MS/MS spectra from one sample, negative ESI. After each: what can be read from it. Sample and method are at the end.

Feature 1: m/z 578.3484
56.035 47 / 59.014 211 [C2H3O2-] / 65.971 34 / 78.959 182 [O3P-] / 115.041 39 / 128.036 57 [C5H6NO3-] / 128.077 31 / 129.900 43 / 142.926 38 / 143.047 65 / 224.070 129 [C7H15NO5P-] / 253.218 68 [C16H29O2-] / 254.223 81 / 255.233 244 [C16H31O2-] / 272.089 43 / 279.234 999 [C18H31O2-] / 302.305 112 / 454.467 35 / 504.310 823 [C25H47NO7P- (C3H6O2 lost)]
-> Probably LPC 18:2, C26H50NO7P, as [M+CH3COO]-. Retention time: 14.6 min. Collision energy 40.

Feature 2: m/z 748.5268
78.959 394 [O3P-] / 148.061 139 / 253.217 404 [C16H29O2-] / 255.235 701 [C16H31O2-] / 283.242 367 / 302.284 488 [C19H37NNa-] / 327.232 999 / 430.238 144 [C21H37NO6P-] / 480.309 534 / 694.958 177 / 748.525 393 [C41H76NNaO7P- precursor]
-> A weak lead: PE O-36:3, C41H78NO7P, [M+Na-2H]-. This ion alone may not settle the call. Retention time: 14.6 min. Collision energy 40.

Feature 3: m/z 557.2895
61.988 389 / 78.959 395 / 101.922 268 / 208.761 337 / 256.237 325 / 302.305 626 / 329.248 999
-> Best ion formula, uncertain: C28H46O9P-. Much of the strong signal is not assigned to this ion. Retention time: 14.6 min. Collision energy 40.

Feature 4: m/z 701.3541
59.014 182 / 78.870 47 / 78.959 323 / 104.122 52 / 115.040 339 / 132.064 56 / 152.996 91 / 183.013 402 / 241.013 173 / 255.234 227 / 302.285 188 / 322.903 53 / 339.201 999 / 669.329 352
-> Neutral losses: CH4O to 669.329. Retention time: 14.6 min. Collision energy 40.

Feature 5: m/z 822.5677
59.014 43 [C2H3O2-] / 78.959 52 [O3P-] / 229.198 27 / 255.234 999 [C16H31O2-] / 255.265 35 / 283.244 211 [C21H31-] / 302.304 52 / 327.234 547 [C22H31O2-] / 480.310 465 [C23H47NO7P-]
-> Best ion formula, uncertain: C46H81NO9P-. Retention time: 14.7 min. Collision energy 40.

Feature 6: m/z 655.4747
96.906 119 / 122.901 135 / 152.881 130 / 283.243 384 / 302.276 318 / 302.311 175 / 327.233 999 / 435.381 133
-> Best ion formula, uncertain: C44H63O4-. This scan alone may not settle the call. Retention time: 14.7 min. Collision energy 40.

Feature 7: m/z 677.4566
59.014 122 [C2H3O2-] / 152.997 28 / 229.197 76 [C17H25-] / 283.244 384 [C21H31-] / 302.271 46 / 302.311 34 / 327.234 853 [C22H31O2-] / 677.456 999 [C39H66O7P- precursor]
-> A weak lead: PA O-36:6, C39H67O7P, [M-H]-. Retention time: 14.7 min. Collision energy 40.

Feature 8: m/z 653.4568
59.014 150 [C2H3O2-] / 115.040 70 [C5H7O3-] / 126.101 61 / 219.848 53 / 259.244 68 [C19H31-] / 283.244 150 [C21H31-] / 302.278 161 / 303.233 859 [C20H31O2-] / 327.233 441 [C22H31O2-] / 368.414 52 / 373.366 60 / 653.459 999 [C42H62NaO4- precursor]
-> Best ion formula, uncertain: C42H62NaO4-. This ion alone may not settle the call. Retention time: 14.7 min. Collision energy 40.

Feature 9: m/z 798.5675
63.038 26 / 78.959 99 [O3P-] / 152.996 34 / 164.084 34 / 168.042 29 / 208.885 32 / 255.234 999 [C16H31O2-] / 259.243 50 [C19H31-] / 302.282 80 / 302.317 41 / 303.233 794 [C20H31O2-] / 480.310 734 [C23H47NO7P-]
-> Best ion formula, uncertain: C44H81NO9P-. This ion alone may not settle the call. Retention time: 14.7 min. Collision energy 40.

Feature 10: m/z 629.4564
59.014 69 [C2H3O2-] / 69.939 30 / 259.244 70 [C19H31-] / 303.233 999 [C20H31O2-] / 304.237 26 / 629.456 861 [C40H62NaO4- precursor]
-> Best ion formula, uncertain: C40H62NaO4-. This ion alone may not settle the call. Retention time: 14.7 min. Collision energy 40.

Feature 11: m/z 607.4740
59.014 999 [C2H3O2-] / 129.886 22 / 287.152 21 / 302.291 97 / 303.182 211 / 303.233 257 [C20H31O2-] / 321.192 73 / 547.404 549
-> Best ion formula, uncertain: C40H63O4-. Retention time: 14.7 min. Collision energy 40.

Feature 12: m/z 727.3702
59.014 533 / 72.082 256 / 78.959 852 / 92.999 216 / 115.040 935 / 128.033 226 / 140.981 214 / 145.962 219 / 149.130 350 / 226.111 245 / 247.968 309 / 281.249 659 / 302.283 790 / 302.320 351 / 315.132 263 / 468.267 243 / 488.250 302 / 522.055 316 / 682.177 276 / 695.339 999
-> Unassigned. Retention time: 14.8 min. Collision energy 40.

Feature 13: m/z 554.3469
59.014 199 [C2H3O2-] / 78.959 134 [O3P-] / 168.044 29 / 224.069 77 [C7H15NO5P-] / 255.234 999 [C16H31O2-] / 480.310 698 [C23H47NO7P- (C3H6O2 lost)]
-> Probably LPC 16:0, C24H50NO7P, as [M+CH3COO]-. Retention time: 14.8 min. Collision energy 40.

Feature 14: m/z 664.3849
59.014 164 [C2H3O2-] / 78.959 215 [O3P-] / 80.967 134 / 83.050 213 [C5H7O-] / 101.024 143 [C4H5O3-] / 116.949 133 / 127.040 150 [C6H7O3-] / 140.013 157 [C2H7NO4P-] / 159.845 135 / 201.116 135 [C13H15NO-•] / 255.234 999 [C16H31O2-] / 302.306 463 [C18H40NO2-] / 480.312 308 / 664.386 168 [C32H59NO11P- precursor]
-> A weak lead: PC 24:2;O3, C32H60NO11P, [M-H]-. Retention time: 14.8 min. Collision energy 40.

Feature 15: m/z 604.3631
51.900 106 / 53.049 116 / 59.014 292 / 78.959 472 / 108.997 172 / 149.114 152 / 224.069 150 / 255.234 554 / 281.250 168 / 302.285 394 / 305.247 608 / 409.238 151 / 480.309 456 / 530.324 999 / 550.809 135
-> Composition C30H55NO9P-; not identified further. Retention time: 14.8 min. Collision energy 40.

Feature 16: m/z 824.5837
73.031 198 / 74.876 209 / 78.959 535 [O3P-] / 104.099 208 / 152.995 257 / 255.234 999 [C16H31O2-] / 302.299 619 / 329.249 713 [C22H33O2-] / 465.308 250 / 480.310 776 [C23H47NO7P-] / 726.166 245 / 822.688 290
-> C46H83NO9P-; most likely C45H82NO7P as [M+HCOO]-. No structure assigned. Retention time: 14.8 min. Collision energy 40.

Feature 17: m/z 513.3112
71.934 26 / 79.958 76 / 96.960 631 [HO4S-] / 101.137 32 / 195.007 26 / 302.276 61 / 302.311 47 / 330.390 26 / 476.677 26 / 513.311 999 [C24H49O9S- precursor]
-> Best ion formula, uncertain: C24H49O9S-. Retention time: 14.8 min. Collision energy 40.
Possible structures for C24H50O9S [M-H]- (probability): CCCCCCCCCCCCCCOCCOCCOCCOCCOCCOS(=O)(=O)O (0.22); CC(C)CCCCCCCCCCCCCCCC(O)C(O)C(O)C(O)C(CO)OS(=O)(=O)O (0.07); other (0.71)

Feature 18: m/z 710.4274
59.014 614 [C2H3O2-] / 78.959 153 [O3P-] / 101.877 182 / 115.040 999 [C5H7O3-] / 281.249 682 [C18H33O2-] / 302.302 668 / 480.532 171 / 604.359 416
-> Best ion formula, uncertain: C34H65NO12P-. Retention time: 14.8 min. Collision energy 40.

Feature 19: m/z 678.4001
59.014 934 [C2H3O2-] / 61.937 245 / 66.100 284 / 73.075 298 / 78.959 559 [O3P-] / 115.041 999 [C5H7O3-] / 118.882 277 / 141.056 662 [C7H9O3-] / 149.128 371 / 174.056 279 [C10H8NO2-] / 255.235 538 / 281.251 443 / 302.282 821 / 604.365 582 [C30H55NO9P- (C3H6O2 lost)]
-> Best ion formula, uncertain: C33H61NO11P-. Retention time: 14.8 min. Collision energy 40.

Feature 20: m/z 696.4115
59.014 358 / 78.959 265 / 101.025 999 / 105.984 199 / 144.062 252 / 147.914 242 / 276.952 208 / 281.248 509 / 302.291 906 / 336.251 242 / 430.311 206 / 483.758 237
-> Best ion formula, uncertain: C33H63NO12P-. This ion alone may not settle the call. Retention time: 14.8 min. Collision energy 40.

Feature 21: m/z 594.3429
78.959 256 [O3P-] / 99.009 999 [C4H3O3-] / 101.025 142 [C4H5O3-] / 131.035 355 [C5H7O4-] / 187.070 65 / 187.999 70 / 255.234 293 [C16H31O2-] / 302.285 232 / 302.321 80 / 421.360 69
-> Probably PC 20:1;O2, C28H54NO10P, as [M-H]-. Retention time: 14.9 min. Collision energy 40.

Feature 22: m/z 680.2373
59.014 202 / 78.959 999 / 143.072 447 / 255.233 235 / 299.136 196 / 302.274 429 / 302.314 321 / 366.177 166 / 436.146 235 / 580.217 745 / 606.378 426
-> Not annotated. The spectrum may be mixed. Retention time: 14.9 min. Collision energy 40.

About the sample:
Instrument: Thermo Q Exactive HF hybrid Orbitrap
Run type: pooled QC
Sample metadata: chromatography: Reversed phase; Thermo Hypersil GOLD aQ (100 x 2.1mm,1.9um); material: Brain cortex
Study: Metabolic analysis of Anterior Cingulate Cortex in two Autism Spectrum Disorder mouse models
